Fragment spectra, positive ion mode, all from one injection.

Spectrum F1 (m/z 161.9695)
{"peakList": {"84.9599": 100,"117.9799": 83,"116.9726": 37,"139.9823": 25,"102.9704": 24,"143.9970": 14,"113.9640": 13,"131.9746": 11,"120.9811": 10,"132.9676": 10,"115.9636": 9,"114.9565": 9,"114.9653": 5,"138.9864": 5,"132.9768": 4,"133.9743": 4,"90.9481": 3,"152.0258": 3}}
Reads as inorganic or metal-containing ion. Estimated probability 0.80. Elutes at 3.0 min.

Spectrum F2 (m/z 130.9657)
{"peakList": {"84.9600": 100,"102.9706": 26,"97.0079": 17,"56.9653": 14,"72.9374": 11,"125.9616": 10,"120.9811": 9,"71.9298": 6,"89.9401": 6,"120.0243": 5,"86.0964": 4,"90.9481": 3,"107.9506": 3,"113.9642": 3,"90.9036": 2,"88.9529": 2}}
Reads as inorganic or metal-containing ion. Estimated probability 0.80. Elutes at 3.0 min.

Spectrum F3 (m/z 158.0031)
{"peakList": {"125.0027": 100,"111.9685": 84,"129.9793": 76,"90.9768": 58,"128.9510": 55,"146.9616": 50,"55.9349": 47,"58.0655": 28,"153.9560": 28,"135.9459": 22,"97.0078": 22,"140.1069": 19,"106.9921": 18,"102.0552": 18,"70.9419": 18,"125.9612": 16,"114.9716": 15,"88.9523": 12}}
Reads as inorganic or metal-containing ion. Estimated probability 0.80. Elutes at 3.1 min.

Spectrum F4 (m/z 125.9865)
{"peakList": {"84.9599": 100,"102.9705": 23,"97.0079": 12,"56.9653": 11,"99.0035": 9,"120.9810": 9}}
Reads as inorganic or metal-containing ion. Estimated probability 0.80. Elutes at 3.1 min.

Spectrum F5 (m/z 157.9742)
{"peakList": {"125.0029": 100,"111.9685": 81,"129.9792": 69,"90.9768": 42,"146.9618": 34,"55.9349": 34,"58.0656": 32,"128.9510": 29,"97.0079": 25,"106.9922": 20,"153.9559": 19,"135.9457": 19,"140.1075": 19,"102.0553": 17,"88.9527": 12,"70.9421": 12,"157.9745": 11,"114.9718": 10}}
Reads as inorganic or metal-containing ion. Estimated probability 0.80. Elutes at 3.0 min.

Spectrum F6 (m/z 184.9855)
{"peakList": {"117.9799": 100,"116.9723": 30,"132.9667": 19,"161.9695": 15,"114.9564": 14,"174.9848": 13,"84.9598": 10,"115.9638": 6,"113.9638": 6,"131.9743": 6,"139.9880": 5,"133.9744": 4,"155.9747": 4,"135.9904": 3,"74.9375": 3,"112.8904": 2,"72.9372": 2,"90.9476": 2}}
Reads as inorganic or metal-containing ion. Estimated probability 0.80. Elutes at 3.0 min.

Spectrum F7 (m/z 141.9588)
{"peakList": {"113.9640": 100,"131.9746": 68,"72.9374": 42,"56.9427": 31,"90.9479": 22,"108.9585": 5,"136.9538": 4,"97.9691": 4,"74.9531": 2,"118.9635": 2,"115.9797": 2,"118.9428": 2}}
Reads as inorganic or metal-containing ion. Estimated probability 0.80. Elutes at 3.0 min.

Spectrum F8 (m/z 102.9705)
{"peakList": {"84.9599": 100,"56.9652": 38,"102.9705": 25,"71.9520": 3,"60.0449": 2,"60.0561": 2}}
Reads as inorganic or metal-containing ion. Estimated probability 0.80. Elutes at 3.1 min.

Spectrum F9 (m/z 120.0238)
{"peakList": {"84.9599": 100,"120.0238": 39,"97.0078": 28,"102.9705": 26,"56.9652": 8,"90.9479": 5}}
Reads as inorganic or metal-containing ion. Estimated probability 0.80. Elutes at 3.1 min.

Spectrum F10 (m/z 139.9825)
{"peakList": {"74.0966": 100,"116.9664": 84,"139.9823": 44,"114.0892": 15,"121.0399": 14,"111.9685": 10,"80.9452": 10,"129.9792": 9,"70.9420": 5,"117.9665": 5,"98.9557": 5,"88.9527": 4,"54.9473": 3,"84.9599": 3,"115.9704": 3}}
Reads as inorganic or metal-containing ion. Estimated probability 0.80. Elutes at 3.1 min.

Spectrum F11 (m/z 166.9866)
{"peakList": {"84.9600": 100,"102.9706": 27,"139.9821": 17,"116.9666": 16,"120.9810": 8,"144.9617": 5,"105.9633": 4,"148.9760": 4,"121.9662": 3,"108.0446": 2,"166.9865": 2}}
Reads as inorganic or metal-containing ion. Estimated probability 0.80. Elutes at 3.0 min.

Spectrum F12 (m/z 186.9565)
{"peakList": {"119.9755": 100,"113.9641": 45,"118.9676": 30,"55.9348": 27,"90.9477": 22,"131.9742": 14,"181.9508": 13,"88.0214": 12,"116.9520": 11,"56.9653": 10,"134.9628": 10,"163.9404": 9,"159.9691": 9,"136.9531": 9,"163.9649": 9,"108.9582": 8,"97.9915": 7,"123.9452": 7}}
Reads as inorganic or metal-containing ion. Estimated probability 0.80. Elutes at 3.0 min.

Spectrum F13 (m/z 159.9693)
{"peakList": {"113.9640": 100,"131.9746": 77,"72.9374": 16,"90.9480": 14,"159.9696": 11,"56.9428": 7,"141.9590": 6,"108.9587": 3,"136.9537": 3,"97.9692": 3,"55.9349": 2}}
Reads as inorganic or metal-containing ion. Estimated probability 0.80. Elutes at 3.0 min.

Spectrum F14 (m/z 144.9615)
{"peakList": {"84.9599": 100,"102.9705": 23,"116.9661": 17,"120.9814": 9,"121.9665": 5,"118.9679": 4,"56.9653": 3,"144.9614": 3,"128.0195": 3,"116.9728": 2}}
Reads as inorganic or metal-containing ion. Estimated probability 0.80. Elutes at 3.0 min.

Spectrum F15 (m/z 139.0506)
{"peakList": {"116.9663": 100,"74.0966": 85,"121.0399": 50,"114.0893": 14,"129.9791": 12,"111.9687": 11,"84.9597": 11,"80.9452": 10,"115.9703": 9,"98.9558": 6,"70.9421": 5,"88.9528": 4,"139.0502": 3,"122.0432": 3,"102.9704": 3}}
C6H7N2O2+; most likely C6H6N2O2 as [M+H]+. No structure assigned. Some main peaks are unassigned, so the spectrum may be mixed. Elutes at 3.1 min.

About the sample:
Run type: pooled QC
Method: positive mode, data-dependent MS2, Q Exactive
Project: Metabolomics Workbench ST000288 - GNPS - Metabolomic profiling of AML Cell Lines
MassIVE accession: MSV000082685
